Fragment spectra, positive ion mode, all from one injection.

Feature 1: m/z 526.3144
98.9843	7	H4O4P+
106.0492	7	C3H8NO3+
155.0104	15	C3H8O5P+
173.0209	6	C3H10O6P+
260.0515	5	C6H15NO8P+
341.3051	100	C21H41O3+
342.3075	25
343.3109	3
354.3018	13	C21H40NO3+
355.3037	4
421.2711	28	C21H42O6P+
422.2731	11
508.3039	13	C24H47NO8P+
509.3075	6
526.3115	15	C24H49NO9P+ precursor
-> Probably LPS 18:0, C24H48NO9P, as [M+H]+. Retention 7.7 min.

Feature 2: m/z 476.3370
109.1018	4
119.0871	4
135.1157	3
165.0910	100	C10H13O2+
166.0926	18
231.2077	3
249.2240	3
324.2545	23	C19H34NO3+
325.2589	5
458.3303	3
459.3187	5
476.3321	7	C28H46NO5+ precursor
-> Ion C28H46NO5+, likely [M+H]+ of C28H45NO5; structure open. Retention 8.0 min.
Possible structures for C28H45NO5 [M+H]+ (probability): Cc1c(C)c2c(c(C)c1O)CCC(C)(CCCC(C)CCCC(C)CCC(=O)NCC(=O)O)O2 (in silico): 0.18; not listed: 0.82

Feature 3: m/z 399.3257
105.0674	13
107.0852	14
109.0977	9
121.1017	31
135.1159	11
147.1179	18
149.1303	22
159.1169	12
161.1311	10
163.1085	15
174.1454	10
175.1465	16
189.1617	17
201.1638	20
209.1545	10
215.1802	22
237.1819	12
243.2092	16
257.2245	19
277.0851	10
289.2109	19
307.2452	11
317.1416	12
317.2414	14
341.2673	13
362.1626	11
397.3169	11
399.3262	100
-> Ion formula C27H43O2+; adduct and structure open. Retention 7.6 min.

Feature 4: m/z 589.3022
180.1018	15	C10H14NO2+
273.1590	4
299.1375	6	C17H19N2O3+
301.1551	100	C17H21N2O3+
302.1573	21
466.2342	11
467.2359	3
589.2999	6	C33H41N4O6+ precursor
-> [M+H]+ of C33H40N4O6; a weak lead is CCC1=C(C)C(=O)NC1=Cc1[nH]c(Cc2[nH]c(CC3=NC(=O)C(C)=C3CC)c(CCC(=O)O)c2C)c(C)c1CCC(=O)O or something close to it. Retention 7.5 min.
Possible structures for C33H40N4O6 [M+H]+ (probability): CCC1=C(C)C(=Cc2[nH]c(Cc3[nH]c(C=C4NC(=O)C(CC)=C4C)c(C)c3CCC(=O)O)c(CCC(=O)O)c2C)NC1=O: 0.25; CCC1=C(C)C(=Cc2[nH]c(Cc3[nH]c(C=C4NC(=O)C(C)=C4CC)c(C)c3CCC(=O)O)c(CCC(=O)O)c2C)NC1=O: 0.20; CCC1=C(C)C(=O)N=C1Cc1[nH]c(Cc2[nH]c(CC3=NC(=O)C(C)=C3CC)c(C)c2CCC(=O)O)c(CCC(=O)O)c1C: 0.06; CCC1=C(C)C(=O)NC1=Cc1[nH]c(Cc2[nH]c(CC3=NC(=O)C(C)=C3CC)c(CCC(=O)O)c2C)c(C)c1CCC(=O)O: 0.04; not listed: 0.45

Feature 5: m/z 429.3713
119.0833	3
137.0968	6	C9H13O+
165.0912	100	C10H13O2+
166.0937	13
205.1226	4	C13H17O2+
-> Ion C29H49O2+, likely [M+H]+ of C29H48O2; structure open. Likely class: Prenol lipids. Retention 8.3 min.
Possible structures for C29H48O2 [M+H]+ (probability): Cc1c(C)c2c(c(C)c1O)CCC(C)(C=CCC(C)CCCC(C)CCCC(C)C)O2: 0.19; Cc1c(C)c2c(c(C)c1O)CCC(C)(CCCC(C)CCCC(C)CCC1CC1C)O2: 0.05; C=C(C)C(CCC(C)CCCC(C)C)CCC1(C)CCc2c(C)c(O)c(C)c(C)c2O1: 0.04; CCCCCCCCCCCCCC=CCC1(C)CCc2c(C)c(O)c(C)c(C)c2O1: 0.03; not listed: 0.69

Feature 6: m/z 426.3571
121.0995	5
123.1213	3
144.1008	5	C7H14NO2+
165.0906	8	C10H13O2+
166.0941	4
259.2118	3
320.2590	8
324.3256	100	C21H42NO+
325.3278	25
326.3278	4
327.3412	5
367.2849	3
368.2807	4	C21H38NO4+
426.3582	72	C25H48NO4+ precursor
-> Ion formula C25H48NO4+; adduct and structure open. Likely class: Fatty Acyls. A better scan would help confirm this. Retention 8.0 min.

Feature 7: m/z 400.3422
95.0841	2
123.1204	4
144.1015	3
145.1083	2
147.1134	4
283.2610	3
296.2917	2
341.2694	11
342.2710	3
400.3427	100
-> Ion formula C23H46NO4+; adduct and structure open. Retention 7.5 min.

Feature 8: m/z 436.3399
109.1104	6
137.0674	7
140.0692	6	C5H11NNaO2+
145.1004	6	C11H13+
147.1200	10
161.1320	14	C12H17+
163.1500	8
177.1632	8	C13H21+
215.1790	7	C16H23+
245.1931	5
293.2467	14
423.3622	6
436.3397	100	C24H47NNaO4+ precursor
-> Best ion formula, uncertain: C24H47NNaO4+. Another ion of the same compound would help confirm this. Retention 8.3 min.

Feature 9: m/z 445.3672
109.1007	7	C8H13+
137.0958	6	C9H13O+
141.0157	11
165.0907	100	C10H13O2+
166.0947	14
167.0966	5
179.1133	5
205.1214	8	C13H17O2+
428.3551	3
443.3321	4
-> Ion C29H49O3+, likely [M+H]+ of C29H48O3; structure open. Likely class: Prenol lipids. Retention 8.4 min.
Possible structures for C29H48O3 [M+H]+ (probability): Cc1c(C)c2c(c(C)c1O)CCC(C)(CCCC(C)CCCC(C)CCCC(C)C=O)O2 (in silico): 0.09; Cc1c(C)c2c(c(C)c1O)CCC(C)(CCCC(C)CCCC(C)CCCC1(C)CO1)O2 (in silico): 0.04; Cc1c(C)c2c(c(C)c1O)CC(=O)C(C)(CCCC(C)CCCC(C)CCCC(C)C)O2: 0.03; not listed: 0.84

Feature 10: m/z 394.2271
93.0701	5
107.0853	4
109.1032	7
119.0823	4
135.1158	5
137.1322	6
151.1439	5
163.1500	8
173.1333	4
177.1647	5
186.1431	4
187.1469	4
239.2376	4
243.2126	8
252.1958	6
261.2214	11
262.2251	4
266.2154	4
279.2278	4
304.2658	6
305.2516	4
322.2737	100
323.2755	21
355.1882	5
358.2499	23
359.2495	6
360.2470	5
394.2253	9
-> Neutral losses: HCl to 358.2499. Low-mass fragments fit 137.1322 C10H17+, 93.0701 C7H9+. Retention 8.2 min.

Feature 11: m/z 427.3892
324.3270	100	C21H42NO+
325.3294	20
427.3885	11	C25H51N2O3+ precursor
-> [M+H]+ of C25H50N2O3; a weak lead is carboxymethyl-dimethyl-[3-(octadecanoylamino)propyl]azanium, CCCCCCCCCCCCCCCCCC(=O)NCCC[N+](C)(C)CC(=O)[O-] or something close to it. Retention 7.9 min.
Possible structures for C25H50N2O3 [M+H]+ (probability): carboxymethyl-dimethyl-[3-(octadecanoylamino)propyl]azanium, CCCCCCCCCCCCCCCCCC(=O)NCCC[N+](C)(C)CC(=O)[O-]: 0.69; CC(C)CCCCCCCCCCCCCCC(=O)NCCC[N+](C)(C)CC(=O)[O-]: 0.06; not listed: 0.25

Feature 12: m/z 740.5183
184.0818	7
243.1433	6
287.1392	6	C14H24O4P+
304.2649	6	C20H34NO+
306.2800	100	C20H36NO+
307.2823	34
308.2943	59	C20H38NO+
339.2843	6
433.2323	14	C21H38O7P+
738.4863	6
-> [M+H]+ of C41H74NO8P; a weak lead is LNAPE 18:2/N-18:2, CCCCCC=CCC=CCCCCCCCC(=O)NCCOP(=O)(O)OCC(O)COC(=O)CCCCCCCC=CCC=CCCCCC or something close to it. Retention 8.4 min.
Possible structures for C41H74NO8P [M+H]+ (probability): LNAPE 18:2/N-18:2, CCCCCC=CCC=CCCCCCCCC(=O)NCCOP(=O)(O)OCC(O)COC(=O)CCCCCCCC=CCC=CCCCCC: 0.58; not listed: 0.42

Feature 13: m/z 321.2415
103.0542	1	C8H7+
121.0657	8	C8H9O+
121.1020	1	C9H13+
122.0679	2
135.1167	1	C10H15+
138.0913	3
139.1451	1
149.1317	1	C11H17+
151.1120	1	C10H15O+
167.1447	1
211.1698	1	C13H23O2+
263.2352	1
281.2504	1
321.2403	100	C18H34NaO3+ precursor
-> Ion C18H34NaO3+, likely [M+Na]+ of C18H34O3; structure open. Retention 7.5 min.
Possible structures for C18H34O3 [M+Na]+ (probability): FA 18:1+1O, CCCCCCCCC1OC1CCCCCCCC(=O)O: 0.14; not listed: 0.86

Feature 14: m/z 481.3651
109.0991	6
111.0797	6	C7H11O+
137.1312	6
147.1195	10
161.1298	9
163.1520	10
165.0910	12	C10H13O2+
173.1339	6
175.1477	15	C13H19+
177.1631	10	C13H21+
189.1641	8	C14H21+
191.1816	8
201.1637	6	C15H21+
203.1818	14
207.1713	8	C12H24NaO+
215.1828	6
217.1888	7
219.1730	7
221.1859	18	C13H26NaO+
229.1944	11	C17H25+
233.1958	6
247.2024	10	C15H28NaO+
383.3273	7	C25H44NaO+
423.3612	32
424.3695	11
441.3727	79
442.3771	22
481.3632	100	C30H50NaO3+ precursor
-> Ion C30H50NaO3+, likely [M+Na]+ of C30H50O3; structure open. Retention 8.2 min.

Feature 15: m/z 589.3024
180.1018	31	C10H14NO2+
297.1234	6	C17H17N2O3+
299.1393	100	C17H19N2O3+
300.1421	17
301.1531	10	C17H21N2O3+
303.1707	22	C17H23N2O3+
304.1729	5
464.2172	11	C26H30N3O5+
589.2995	6	C33H41N4O6+ precursor
-> [M+H]+ of C33H40N4O6; a weak lead is C=CC1=C(C)C(Cc2[nH]c(Cc3[nH]c(C=C4NC(=O)C(C)=C4CC)c(C)c3CCC(=O)O)c(CCC(=O)O)c2C)NC1=O or something close to it. Likely class: Tetrapyrroles and derivatives. Retention 7.9 min.

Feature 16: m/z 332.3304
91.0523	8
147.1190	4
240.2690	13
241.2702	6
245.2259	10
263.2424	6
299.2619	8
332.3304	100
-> [M]+ of C23H42N; a weak lead is Benzyl-dimethyl-tetradecylammonium, CCCCCCCCCCCCCC[N+](C)(C)Cc1ccccc1 or something close to it. Retention 7.8 min.

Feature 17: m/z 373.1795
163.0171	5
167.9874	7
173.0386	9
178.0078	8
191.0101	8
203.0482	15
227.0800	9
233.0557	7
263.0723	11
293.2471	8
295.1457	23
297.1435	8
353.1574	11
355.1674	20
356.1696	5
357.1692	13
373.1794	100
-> Neutral losses: H2O to 355.1674. Candidate ion formulas, none certain: C17H29N2O5S+ (71% of fragment height). Retention 8.4 min.

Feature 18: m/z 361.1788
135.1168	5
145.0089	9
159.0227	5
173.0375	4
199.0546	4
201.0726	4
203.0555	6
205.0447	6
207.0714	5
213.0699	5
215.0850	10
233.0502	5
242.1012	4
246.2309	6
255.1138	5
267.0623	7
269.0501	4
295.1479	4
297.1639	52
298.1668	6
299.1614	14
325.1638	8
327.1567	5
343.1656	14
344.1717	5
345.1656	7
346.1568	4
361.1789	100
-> Neutral losses: CH2O2 + H2O to 297.1639. Low-mass fragments fit 135.1168 C10H15+. Retention 7.5 min.

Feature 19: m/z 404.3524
107.0833	10
109.1017	8	C8H13+
117.0692	8	C9H9+
131.0499	11	C9H7O+
133.1008	11	C10H13+
137.0610	8
145.0643	10	C10H9O+
147.1180	14	C11H15+
149.0588	26	C9H9O2+
149.1315	14	C11H17+
151.0760	14	C9H11O2+
160.0875	8	C11H12O+•
161.1327	19	C12H17+
163.0755	37	C10H11O2+
175.1482	10	C13H19+
177.0909	8	C11H13O2+
189.1635	9	C14H21+
191.1792	11	C14H23+
201.1630	13	C15H21+
213.1627	10	C16H21+
215.1805	24	C16H23+
257.2245	11	C19H29+
283.2465	13
367.3358	62
368.3367	27
385.3454	79
386.3455	22
404.3520	100	C26H46NO2+ precursor
-> Ion formula C26H46NO2+; adduct and structure open. Retention 8.0 min.

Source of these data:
Species: Homo sapiens
Mass spectrometer: maXis
Study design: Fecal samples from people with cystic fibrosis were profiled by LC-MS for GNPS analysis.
Sample metadata: clinical group: cystic fibrosis; material: feces
Study: CF Fecal study
Tags: cystic fibrosis, fecal
